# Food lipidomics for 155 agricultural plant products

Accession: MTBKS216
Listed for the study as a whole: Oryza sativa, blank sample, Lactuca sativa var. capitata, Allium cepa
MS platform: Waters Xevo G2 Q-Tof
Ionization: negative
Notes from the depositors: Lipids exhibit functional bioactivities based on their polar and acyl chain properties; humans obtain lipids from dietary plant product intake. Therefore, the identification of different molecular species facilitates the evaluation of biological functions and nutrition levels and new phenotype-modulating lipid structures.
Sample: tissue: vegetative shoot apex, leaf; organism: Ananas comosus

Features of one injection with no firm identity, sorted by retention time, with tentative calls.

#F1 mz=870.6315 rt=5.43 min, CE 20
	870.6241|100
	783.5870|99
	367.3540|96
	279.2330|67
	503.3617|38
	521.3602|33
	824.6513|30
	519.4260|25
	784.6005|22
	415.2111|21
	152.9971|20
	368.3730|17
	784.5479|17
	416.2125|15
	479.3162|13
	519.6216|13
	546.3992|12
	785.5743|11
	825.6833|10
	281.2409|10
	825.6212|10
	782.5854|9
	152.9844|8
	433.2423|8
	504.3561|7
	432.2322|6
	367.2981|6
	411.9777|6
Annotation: Ion formula probably C48H89NO10P-.

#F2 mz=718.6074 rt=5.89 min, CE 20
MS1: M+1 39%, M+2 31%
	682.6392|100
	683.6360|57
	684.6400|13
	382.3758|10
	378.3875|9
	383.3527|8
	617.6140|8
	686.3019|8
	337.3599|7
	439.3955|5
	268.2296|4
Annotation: Likely the lipid Cer 42:0;O4 (C42H85NO5, [M+Cl]-). Another ion of the same compound would help confirm this.
Peak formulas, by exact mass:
- 268.2296 C16H30NO2-
- 383.3527 C24H47O3-
- 682.6392 C42H84NO5- (loss of HCl)

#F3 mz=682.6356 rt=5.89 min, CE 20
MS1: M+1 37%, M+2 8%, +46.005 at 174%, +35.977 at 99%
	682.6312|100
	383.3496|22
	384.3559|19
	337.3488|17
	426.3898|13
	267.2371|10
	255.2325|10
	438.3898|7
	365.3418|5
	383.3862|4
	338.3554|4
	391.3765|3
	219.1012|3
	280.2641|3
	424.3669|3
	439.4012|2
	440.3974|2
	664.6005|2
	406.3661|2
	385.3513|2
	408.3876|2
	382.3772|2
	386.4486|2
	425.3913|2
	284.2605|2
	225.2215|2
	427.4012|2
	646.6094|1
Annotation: Ion formula probably C42H84NO5-. A better scan would help confirm this.

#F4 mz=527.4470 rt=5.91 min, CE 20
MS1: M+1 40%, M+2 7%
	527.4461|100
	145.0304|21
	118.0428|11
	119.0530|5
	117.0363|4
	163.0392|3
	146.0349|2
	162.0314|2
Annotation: Likely hexacosyl (E)-3-(4-hydroxyphenyl)prop-2-enoate, CCCCCCCCCCCCCCCCCCCCCCCCCCOC(=O)C=Cc1ccc(O)cc1 or a close isomer (C35H60O3, [M-H]-).
Chance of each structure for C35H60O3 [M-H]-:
- hexacosyl (E)-3-(4-hydroxyphenyl)prop-2-enoate, CCCCCCCCCCCCCCCCCCCCCCCCCCOC(=O)C=Cc1ccc(O)cc1: 71%
- other: 29%
Peak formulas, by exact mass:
- 145.0304 C9H5O2-
- 163.0392 C9H7O3-
- 527.4461 precursor

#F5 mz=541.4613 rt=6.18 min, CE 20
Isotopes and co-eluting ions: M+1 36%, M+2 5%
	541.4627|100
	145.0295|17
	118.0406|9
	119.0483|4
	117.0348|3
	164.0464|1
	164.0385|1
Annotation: Likely formula C36H62O3 ([M-H]-, ion C36H61O3-). A better scan would help confirm this.
Chance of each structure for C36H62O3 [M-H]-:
- heptacosyl 3-(4-hydroxyphenyl)prop-2-enoate, CCCCCCCCCCCCCCCCCCCCCCCCCCCOC(=O)C=Cc1ccc(O)cc1: 46%
- other: 54%
Peak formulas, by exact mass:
- 117.0348 C8H5O-
- 145.0295 C9H5O2-
- 541.4627 precursor

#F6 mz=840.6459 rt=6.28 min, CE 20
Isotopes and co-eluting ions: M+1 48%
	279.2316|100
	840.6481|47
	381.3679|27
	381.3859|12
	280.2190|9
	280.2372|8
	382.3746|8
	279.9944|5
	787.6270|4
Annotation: Likely formula C48H92NO8P ([M-H]-, ion C48H91NO8P-).
Peak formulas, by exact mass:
- 279.2316 C18H31O2-
- 787.6270 C45H88O8P- (loss of C3H3N)
- 840.6481 precursor

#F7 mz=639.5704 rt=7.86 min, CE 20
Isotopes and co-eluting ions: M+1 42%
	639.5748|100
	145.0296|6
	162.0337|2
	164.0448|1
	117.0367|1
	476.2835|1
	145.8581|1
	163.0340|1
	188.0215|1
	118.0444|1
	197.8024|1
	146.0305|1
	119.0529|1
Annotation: Likely formula C43H76O3 ([M-H]-, ion C43H75O3-). A better scan would help confirm this.
Chance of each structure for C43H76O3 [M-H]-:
- tetratriacontyl 3-(4-hydroxyphenyl)prop-2-enoate, CCCCCCCCCCCCCCCCCCCCCCCCCCCCCCCCCCOC(=O)C=Cc1ccc(O)cc1: 38%
- other: 62%
Peak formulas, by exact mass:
- 145.0296 C9H5O2-
- 639.5748 precursor
